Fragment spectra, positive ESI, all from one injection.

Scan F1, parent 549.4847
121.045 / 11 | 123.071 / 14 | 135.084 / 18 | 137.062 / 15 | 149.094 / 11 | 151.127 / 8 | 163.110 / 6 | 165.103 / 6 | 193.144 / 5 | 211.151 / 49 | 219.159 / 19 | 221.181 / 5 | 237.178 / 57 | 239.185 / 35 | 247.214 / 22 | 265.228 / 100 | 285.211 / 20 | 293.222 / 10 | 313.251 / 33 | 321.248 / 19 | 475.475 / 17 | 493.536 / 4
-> The ion is C35H65O4+. A better scan would help confirm this. Much of the strong signal is not assigned to this ion. Retention time: 67.7 min.

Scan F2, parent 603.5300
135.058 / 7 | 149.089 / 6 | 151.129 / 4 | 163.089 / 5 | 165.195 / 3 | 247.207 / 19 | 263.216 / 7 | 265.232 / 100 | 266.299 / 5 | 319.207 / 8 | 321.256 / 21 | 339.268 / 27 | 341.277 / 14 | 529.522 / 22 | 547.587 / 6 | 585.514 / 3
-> The ion is C39H71O4+. A better scan would help confirm this. Retention time: 67.8 min.

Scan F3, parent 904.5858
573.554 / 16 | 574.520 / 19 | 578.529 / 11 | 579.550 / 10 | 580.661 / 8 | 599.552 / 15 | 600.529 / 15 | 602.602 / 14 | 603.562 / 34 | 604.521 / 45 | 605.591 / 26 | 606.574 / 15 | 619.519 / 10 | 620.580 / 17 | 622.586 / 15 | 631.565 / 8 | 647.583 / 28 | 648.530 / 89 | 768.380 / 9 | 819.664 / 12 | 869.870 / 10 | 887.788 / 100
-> Ion formula probably C47H87NO13P+. Retention time: 68.0 min.
Peaks: m/z 574.520 C37H68NO3+; m/z 578.529 C40H68NO+; m/z 579.550 C41H71O+; m/z 619.519 C39H72O3P+; m/z 631.565 C41H75O4+; m/z 648.530 C36H75NO6P+

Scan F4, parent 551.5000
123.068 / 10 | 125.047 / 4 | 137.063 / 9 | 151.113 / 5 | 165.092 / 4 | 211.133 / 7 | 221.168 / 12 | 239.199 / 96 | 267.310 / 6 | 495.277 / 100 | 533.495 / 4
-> The ion is C35H67O4+. A better scan would help confirm this. Retention time: 68.0 min.

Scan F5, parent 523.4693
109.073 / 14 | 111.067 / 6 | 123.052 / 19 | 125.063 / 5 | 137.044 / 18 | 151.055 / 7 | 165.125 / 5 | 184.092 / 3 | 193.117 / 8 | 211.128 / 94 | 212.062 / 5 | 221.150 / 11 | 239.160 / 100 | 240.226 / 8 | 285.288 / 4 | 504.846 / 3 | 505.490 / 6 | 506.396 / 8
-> The ion is C33H63O4+. A better scan would help confirm this. Retention time: 68.0 min.

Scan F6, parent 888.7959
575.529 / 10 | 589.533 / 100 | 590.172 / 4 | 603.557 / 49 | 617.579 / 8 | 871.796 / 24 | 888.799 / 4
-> Ion formula probably C56H106NO6+. Retention time: 68.1 min.

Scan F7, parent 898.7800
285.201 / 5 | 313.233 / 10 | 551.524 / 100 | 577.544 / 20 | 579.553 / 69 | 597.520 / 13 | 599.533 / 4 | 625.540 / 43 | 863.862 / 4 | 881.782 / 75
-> Ion formula probably C57H104NO6+. Class: Glycerolipids. A better scan would help confirm this. Retention time: 68.2 min.
Peaks: m/z 597.520 C40H69O3+; m/z 881.782 C57H103NO5+•

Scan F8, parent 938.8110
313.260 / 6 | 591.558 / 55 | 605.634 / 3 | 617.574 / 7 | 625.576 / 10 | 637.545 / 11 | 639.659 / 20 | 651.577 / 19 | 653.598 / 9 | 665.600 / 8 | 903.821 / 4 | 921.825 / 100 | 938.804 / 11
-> Ion formula probably C60H108NO6+. Retention time: 68.2 min.

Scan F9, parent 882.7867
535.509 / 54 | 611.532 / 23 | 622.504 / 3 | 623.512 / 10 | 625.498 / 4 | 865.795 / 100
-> Ion formula probably C57H104NO5+. A better scan would help confirm this. Retention time: 68.3 min.

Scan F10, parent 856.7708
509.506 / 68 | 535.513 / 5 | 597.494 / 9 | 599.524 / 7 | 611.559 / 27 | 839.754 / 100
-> Ion formula probably C55H102NO5+. Another ion of the same compound would help confirm this. Retention time: 68.3 min.

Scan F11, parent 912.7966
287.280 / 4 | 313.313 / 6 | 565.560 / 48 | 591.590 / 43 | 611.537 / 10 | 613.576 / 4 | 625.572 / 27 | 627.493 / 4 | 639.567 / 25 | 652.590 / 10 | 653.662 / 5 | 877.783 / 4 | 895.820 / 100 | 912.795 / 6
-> Ion formula probably C58H106NO6+. Retention time: 68.3 min.

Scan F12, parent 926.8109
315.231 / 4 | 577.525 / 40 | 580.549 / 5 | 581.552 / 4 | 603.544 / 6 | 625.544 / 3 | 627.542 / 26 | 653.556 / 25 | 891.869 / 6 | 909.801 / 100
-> Ion formula probably C59H108NO6+. A better scan would help confirm this. Much of the strong signal is not assigned to this ion. Retention time: 68.4 min.

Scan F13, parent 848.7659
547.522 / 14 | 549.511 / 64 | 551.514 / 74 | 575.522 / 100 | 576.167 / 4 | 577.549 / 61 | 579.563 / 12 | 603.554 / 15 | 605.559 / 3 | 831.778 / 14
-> The ion is C53H102NO6+. Class: Glycerolipids. A better scan would help confirm this. Retention time: 68.4 min.
Peaks: m/z 575.522 C34H71O6+; m/z 603.554 C36H75O6+

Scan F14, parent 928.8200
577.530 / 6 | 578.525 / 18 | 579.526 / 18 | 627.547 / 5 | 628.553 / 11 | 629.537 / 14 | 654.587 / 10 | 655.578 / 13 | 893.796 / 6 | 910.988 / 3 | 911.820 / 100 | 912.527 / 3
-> Ion formula probably C59H108NO6+. What was isolated is the M+2 isotope of that ion. Retention time: 68.5 min.

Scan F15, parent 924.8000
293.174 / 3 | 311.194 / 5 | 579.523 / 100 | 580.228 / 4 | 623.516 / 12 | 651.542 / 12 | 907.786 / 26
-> The ion is C59H106NO6+. A better scan would help confirm this. Retention time: 68.5 min.

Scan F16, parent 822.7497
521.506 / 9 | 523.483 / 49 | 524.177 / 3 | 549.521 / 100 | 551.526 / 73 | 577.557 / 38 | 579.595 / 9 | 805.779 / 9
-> Ion formula probably C51H100NO6+. Retention time: 68.5 min.
Peaks: m/z 549.521 C36H69O3+

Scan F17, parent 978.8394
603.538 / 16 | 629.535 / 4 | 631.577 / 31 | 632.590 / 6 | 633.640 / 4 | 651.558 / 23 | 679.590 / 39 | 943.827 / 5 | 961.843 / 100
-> Ion formula probably C63H112NO6+. A better scan would help confirm this. Retention time: 68.5 min.
Peaks: m/z 603.538 C42H69NO+•; m/z 631.577 C45H75O+; m/z 651.558 C43H73NO3+•; m/z 679.590 C45H77NO3+•; m/z 961.843 C63H111NO5+•

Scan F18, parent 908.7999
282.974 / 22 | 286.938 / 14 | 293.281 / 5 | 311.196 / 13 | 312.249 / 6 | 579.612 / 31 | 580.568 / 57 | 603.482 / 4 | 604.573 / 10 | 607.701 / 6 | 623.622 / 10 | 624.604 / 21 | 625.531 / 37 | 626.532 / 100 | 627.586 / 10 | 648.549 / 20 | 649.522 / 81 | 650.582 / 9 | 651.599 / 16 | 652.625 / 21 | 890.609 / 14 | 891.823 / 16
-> Ion formula probably C59H106NO5+. A better scan would help confirm this. Retention time: 68.6 min.

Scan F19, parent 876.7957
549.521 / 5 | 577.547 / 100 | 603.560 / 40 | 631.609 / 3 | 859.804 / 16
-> Ion formula probably C55H106NO6+. A better scan would help confirm this. Retention time: 68.7 min.

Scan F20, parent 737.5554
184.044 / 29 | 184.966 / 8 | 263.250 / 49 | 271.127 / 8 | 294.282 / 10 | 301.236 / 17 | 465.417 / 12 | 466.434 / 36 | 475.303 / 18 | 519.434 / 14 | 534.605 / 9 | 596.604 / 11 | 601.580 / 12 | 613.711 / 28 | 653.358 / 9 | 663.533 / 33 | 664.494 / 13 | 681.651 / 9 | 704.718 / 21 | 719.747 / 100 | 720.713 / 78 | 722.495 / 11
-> Ion formula probably C42H78N2O6P+. A better scan would help confirm this. Retention time: 68.7 min.

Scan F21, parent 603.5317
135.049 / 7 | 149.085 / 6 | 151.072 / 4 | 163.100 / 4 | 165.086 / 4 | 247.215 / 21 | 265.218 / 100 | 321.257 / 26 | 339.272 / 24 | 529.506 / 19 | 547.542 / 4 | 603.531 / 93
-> Ion formula probably C39H71O4+. A better scan would help confirm this. Retention time: 68.8 min.

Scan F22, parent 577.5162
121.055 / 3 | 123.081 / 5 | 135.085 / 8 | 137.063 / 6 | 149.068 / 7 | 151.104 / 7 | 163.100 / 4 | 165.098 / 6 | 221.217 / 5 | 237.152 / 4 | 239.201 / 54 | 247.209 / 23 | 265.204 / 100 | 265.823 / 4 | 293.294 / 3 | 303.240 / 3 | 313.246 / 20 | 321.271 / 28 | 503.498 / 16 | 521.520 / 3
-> The ion is C37H69O4+. A better scan would help confirm this. Retention time: 68.8 min.

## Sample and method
Organism or sample type: Homo sapiens
MS platform: LTQ Orbitrap Velos
Preparation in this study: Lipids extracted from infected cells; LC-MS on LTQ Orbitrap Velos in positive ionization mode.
Material: cells
Time: 0 h post-infection
Dose: MOI 5
Strain: 2B4
Method: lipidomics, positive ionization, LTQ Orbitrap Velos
Treatment: icSARS-CoV infection
Title: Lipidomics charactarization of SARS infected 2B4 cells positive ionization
